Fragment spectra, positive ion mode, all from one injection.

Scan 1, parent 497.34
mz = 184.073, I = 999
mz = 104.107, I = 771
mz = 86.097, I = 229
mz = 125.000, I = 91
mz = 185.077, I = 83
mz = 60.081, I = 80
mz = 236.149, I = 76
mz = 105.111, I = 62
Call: Small ions: 104.107 C5H14NO+, 86.097 C5H12N+. Possible markers: 104.107 (choline). Formula: undetermined. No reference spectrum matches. Eluted at 361 s.

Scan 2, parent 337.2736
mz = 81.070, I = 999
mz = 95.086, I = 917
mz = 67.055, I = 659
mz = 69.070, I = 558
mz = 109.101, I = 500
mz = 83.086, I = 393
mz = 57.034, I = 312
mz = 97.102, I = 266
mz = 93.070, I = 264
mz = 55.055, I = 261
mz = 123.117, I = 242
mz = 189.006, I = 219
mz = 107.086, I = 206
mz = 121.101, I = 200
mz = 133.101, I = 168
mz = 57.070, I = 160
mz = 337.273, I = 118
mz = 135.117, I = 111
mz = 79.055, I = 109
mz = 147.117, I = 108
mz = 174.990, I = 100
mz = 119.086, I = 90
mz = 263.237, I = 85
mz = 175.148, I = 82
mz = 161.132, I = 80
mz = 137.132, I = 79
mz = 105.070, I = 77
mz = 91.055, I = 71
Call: Small ions: 161.132 C12H17+, 137.132 C10H17+, 123.117 C9H15+, 119.086 C9H11+, 109.101 C8H13+, 107.086 C8H11+, 105.070 C8H9+, 97.102 C7H13+, 95.086 C7H11+, 93.070 C7H9+, 91.055 C7H7+, 83.086 C6H11+, 81.070 C6H9+, 79.055 C6H7+, 69.070 C5H9+, 67.055 C5H7+, 57.070 C4H9+. Formula: undetermined. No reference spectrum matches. Eluted at 362 s.

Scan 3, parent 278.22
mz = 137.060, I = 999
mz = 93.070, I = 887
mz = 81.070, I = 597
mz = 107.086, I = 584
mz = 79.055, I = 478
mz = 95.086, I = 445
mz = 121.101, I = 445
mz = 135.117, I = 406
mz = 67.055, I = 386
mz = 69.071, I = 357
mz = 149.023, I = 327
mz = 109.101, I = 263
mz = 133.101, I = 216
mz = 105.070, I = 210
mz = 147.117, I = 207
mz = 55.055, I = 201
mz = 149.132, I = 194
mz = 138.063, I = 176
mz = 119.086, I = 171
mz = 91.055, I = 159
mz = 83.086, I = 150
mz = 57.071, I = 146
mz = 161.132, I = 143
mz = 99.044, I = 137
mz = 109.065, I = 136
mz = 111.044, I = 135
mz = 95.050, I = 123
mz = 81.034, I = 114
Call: Tentative composition C18H29O2+. What was isolated is the M+1 isotope of that ion. Eluted at 364 s.

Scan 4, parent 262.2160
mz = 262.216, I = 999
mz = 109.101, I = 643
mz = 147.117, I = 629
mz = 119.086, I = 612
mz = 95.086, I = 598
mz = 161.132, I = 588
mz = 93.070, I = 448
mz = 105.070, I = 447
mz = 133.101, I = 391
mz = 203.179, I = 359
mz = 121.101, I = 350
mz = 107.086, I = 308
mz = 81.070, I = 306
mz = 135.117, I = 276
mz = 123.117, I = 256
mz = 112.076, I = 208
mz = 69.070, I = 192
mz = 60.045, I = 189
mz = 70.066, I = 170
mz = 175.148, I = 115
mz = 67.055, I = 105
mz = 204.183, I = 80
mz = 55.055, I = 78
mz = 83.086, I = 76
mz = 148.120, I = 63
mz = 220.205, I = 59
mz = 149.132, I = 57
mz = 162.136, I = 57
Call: Small ions: 161.132 C12H17+, 149.132 C11H17+, 123.117 C9H15+, 119.086 C9H11+, 112.076 C6H10NO+, 109.101 C8H13+, 107.086 C8H11+, 105.070 C8H9+, 95.086 C7H11+, 93.070 C7H9+, 83.086 C6H11+, 81.070 C6H9+, 70.066 C4H8N+, 69.070 C5H9+, 67.055 C5H7+. Possible markers: 70.066 (proline immonium). Formula: undetermined. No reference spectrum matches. Eluted at 365 s.

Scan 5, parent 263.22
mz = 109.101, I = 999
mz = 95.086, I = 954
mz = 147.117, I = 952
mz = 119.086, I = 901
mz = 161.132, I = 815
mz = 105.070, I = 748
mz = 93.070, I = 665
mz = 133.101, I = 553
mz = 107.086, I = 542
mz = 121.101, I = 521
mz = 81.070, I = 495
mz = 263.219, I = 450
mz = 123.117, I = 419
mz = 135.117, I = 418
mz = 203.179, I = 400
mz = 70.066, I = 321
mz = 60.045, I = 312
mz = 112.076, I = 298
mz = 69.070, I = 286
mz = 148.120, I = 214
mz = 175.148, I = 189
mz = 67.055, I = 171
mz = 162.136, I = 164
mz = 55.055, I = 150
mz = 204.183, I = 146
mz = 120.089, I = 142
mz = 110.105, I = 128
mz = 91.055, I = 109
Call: The ion is C17H28NO+. What was isolated is the M+1 isotope of that ion. Eluted at 365 s.

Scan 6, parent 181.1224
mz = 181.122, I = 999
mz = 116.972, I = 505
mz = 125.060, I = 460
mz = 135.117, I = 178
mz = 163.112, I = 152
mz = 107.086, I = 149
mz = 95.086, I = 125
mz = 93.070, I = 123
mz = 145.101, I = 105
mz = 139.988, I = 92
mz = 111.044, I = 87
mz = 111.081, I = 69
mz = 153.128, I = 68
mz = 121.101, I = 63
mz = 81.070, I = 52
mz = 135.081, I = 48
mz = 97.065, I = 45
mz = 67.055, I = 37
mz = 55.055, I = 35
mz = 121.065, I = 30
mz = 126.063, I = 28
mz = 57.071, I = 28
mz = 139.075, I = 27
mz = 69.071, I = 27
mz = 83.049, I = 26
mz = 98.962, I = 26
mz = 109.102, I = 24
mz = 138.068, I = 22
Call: Small ions: 163.112 C11H15O+, 153.128 C10H17O+, 135.081 C9H11O+, 125.060 C7H9O2+, 121.065 C8H9O+, 111.081 C7H11O+, 111.044 C6H7O2+, 107.086 C8H11+, 97.065 C6H9O+, 95.086 C7H11+, 93.070 C7H9+, 83.049 C5H7O+, 81.070 C6H9+. Formula: undetermined. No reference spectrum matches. Eluted at 366 s.

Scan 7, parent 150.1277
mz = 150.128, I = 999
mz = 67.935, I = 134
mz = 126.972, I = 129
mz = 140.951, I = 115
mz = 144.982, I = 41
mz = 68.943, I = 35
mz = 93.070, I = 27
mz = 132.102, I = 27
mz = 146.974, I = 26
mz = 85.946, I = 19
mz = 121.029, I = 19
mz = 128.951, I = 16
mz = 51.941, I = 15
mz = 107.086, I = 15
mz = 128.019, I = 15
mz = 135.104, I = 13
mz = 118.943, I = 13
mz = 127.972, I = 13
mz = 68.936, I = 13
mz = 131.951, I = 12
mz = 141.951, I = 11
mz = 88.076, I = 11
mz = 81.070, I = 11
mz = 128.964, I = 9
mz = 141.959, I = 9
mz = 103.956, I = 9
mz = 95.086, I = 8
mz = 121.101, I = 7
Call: Small ions: 107.086 C8H11+, 95.086 C7H11+, 93.070 C7H9+, 81.070 C6H9+. Formula: undetermined. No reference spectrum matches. Eluted at 367 s.

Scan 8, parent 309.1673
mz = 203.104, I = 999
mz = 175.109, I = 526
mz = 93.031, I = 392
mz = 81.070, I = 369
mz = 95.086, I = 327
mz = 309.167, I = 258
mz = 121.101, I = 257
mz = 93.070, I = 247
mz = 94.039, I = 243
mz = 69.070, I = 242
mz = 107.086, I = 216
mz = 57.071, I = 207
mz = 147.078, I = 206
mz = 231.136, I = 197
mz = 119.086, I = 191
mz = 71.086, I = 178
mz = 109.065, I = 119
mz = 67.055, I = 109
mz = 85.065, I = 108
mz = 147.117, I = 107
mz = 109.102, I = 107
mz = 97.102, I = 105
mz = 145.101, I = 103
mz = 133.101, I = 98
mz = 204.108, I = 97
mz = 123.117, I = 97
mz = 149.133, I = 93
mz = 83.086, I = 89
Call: Small ions: 149.133 C11H17+, 123.117 C9H15+, 119.086 C9H11+, 109.102 C8H13+, 109.065 C7H9O+, 107.086 C8H11+, 97.102 C7H13+, 95.086 C7H11+, 93.070 C7H9+, 83.086 C6H11+, 81.070 C6H9+, 71.086 C5H11+, 69.070 C5H9+. Formula: undetermined. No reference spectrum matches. Eluted at 367 s.

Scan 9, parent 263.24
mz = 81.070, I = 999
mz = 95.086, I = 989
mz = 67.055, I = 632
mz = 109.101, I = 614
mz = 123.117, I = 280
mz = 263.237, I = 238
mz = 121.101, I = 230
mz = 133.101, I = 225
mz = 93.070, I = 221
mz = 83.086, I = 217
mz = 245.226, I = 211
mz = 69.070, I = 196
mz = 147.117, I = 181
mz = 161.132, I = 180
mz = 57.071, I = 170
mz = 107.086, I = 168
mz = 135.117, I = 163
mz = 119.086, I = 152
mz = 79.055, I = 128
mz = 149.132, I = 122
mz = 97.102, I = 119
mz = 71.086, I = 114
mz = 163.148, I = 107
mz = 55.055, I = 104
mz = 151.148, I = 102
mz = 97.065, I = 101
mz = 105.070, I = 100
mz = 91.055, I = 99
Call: Formula: undetermined. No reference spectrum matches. Eluted at 369 s.

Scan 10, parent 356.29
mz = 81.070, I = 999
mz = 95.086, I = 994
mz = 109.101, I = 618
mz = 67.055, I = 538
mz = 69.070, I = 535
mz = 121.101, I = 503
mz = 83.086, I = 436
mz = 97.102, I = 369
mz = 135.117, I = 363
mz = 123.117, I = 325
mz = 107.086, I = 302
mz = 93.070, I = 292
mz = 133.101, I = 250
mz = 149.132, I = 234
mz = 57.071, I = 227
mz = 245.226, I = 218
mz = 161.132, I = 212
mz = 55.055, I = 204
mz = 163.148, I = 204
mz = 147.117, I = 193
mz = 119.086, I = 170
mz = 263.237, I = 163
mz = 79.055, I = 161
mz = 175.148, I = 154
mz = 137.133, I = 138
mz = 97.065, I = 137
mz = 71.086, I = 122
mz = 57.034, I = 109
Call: Small ions: 163.148 C12H19+, 149.132 C11H17+, 137.133 C10H17+, 123.117 C9H15+, 119.086 C9H11+, 109.101 C8H13+, 107.086 C8H11+, 97.102 C7H13+, 97.065 C6H9O+, 95.086 C7H11+, 93.070 C7H9+, 83.086 C6H11+, 81.070 C6H9+, 79.055 C6H7+, 71.086 C5H11+, 69.070 C5H9+, 67.055 C5H7+. Formula: undetermined. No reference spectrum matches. Eluted at 369 s.

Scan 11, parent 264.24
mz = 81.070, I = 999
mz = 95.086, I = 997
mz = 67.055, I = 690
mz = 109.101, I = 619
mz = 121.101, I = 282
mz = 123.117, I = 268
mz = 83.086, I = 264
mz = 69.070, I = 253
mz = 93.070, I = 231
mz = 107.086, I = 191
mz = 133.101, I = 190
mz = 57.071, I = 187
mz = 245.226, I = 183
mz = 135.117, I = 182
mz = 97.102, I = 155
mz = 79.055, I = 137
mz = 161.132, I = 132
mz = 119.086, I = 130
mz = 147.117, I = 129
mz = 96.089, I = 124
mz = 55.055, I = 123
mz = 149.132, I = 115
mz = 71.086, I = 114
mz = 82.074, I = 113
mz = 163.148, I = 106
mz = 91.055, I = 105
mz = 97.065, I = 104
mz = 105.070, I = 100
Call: The ion is C18H31O+. What was isolated is the M+1 isotope of that ion. Eluted at 370 s.

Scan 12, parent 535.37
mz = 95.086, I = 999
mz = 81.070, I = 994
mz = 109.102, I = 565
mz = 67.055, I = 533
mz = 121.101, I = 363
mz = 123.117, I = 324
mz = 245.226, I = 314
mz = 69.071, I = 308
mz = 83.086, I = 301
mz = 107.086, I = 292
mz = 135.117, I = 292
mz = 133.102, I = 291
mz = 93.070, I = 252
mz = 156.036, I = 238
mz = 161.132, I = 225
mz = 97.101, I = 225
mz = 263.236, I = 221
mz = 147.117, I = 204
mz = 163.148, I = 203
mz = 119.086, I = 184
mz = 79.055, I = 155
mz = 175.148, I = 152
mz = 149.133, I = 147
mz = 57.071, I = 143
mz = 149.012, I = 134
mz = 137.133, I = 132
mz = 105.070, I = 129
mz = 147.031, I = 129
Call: Small ions: 163.148 C12H19+, 161.132 C12H17+, 149.133 C11H17+, 137.133 C10H17+, 123.117 C9H15+, 119.086 C9H11+, 109.102 C8H13+, 107.086 C8H11+, 105.070 C8H9+, 97.101 C7H13+, 95.086 C7H11+, 93.070 C7H9+, 83.086 C6H11+, 81.070 C6H9+, 79.055 C6H7+. Formula: undetermined. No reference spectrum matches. Eluted at 370 s.

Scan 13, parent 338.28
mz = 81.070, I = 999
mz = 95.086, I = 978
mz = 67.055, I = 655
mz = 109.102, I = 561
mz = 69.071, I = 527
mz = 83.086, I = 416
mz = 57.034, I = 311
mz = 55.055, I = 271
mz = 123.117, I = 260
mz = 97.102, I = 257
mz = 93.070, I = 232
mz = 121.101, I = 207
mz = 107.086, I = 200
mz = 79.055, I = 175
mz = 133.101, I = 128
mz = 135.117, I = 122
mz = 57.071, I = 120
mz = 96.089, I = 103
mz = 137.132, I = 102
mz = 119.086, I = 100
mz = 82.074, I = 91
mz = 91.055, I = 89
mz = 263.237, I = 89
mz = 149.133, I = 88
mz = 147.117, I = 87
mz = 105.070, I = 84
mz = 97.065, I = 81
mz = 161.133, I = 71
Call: Small ions: 161.133 C12H17+, 149.133 C11H17+, 137.132 C10H17+, 123.117 C9H15+, 119.086 C9H11+, 109.102 C8H13+, 107.086 C8H11+, 105.070 C8H9+, 97.102 C7H13+, 97.065 C6H9O+, 95.086 C7H11+, 93.070 C7H9+, 91.055 C7H7+, 83.086 C6H11+, 81.070 C6H9+, 79.055 C6H7+. Formula: undetermined. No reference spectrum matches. Eluted at 370 s.

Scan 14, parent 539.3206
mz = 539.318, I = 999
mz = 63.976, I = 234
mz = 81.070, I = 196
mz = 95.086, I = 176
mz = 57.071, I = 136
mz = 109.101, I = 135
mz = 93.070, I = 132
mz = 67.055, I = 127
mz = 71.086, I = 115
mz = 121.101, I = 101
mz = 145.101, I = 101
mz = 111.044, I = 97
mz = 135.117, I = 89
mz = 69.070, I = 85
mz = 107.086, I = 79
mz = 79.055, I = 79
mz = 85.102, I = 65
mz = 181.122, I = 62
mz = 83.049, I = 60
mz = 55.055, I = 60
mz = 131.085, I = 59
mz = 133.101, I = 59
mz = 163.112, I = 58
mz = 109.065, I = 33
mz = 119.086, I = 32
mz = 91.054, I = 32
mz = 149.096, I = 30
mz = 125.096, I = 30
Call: Small ions: 163.112 C11H15O+, 131.085 C10H11+, 125.096 C8H13O+, 119.086 C9H11+, 111.044 C6H7O2+, 109.101 C8H13+, 109.065 C7H9O+, 107.086 C8H11+, 95.086 C7H11+, 93.070 C7H9+, 91.054 C7H7+, 85.102 C6H13+, 83.049 C5H7O+, 81.070 C6H9+, 79.055 C6H7+, 69.070 C5H9+, 55.055 C4H7+. Formula: undetermined. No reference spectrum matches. Eluted at 372 s.

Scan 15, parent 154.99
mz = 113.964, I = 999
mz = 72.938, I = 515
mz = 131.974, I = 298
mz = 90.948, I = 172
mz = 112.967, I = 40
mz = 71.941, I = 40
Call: Reads as inorganic or metal-containing ion. Eluted at 373 s.

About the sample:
Sample origin: Euphorbiaceae
Acquired on: Q-Exactive Plus
Study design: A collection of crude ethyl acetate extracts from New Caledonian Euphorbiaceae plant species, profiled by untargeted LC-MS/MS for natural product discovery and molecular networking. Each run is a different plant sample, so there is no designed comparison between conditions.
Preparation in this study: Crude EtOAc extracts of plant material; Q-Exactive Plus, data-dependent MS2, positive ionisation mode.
Extract: ethyl acetate
Setting: New Caledonia
Method: Q-Exactive Plus, ddMS2, positive mode
Material: plant crude extract
Project: New Caledonian Euphorbiaceae part1
Tags: euphorbiaceae, new-caledonia
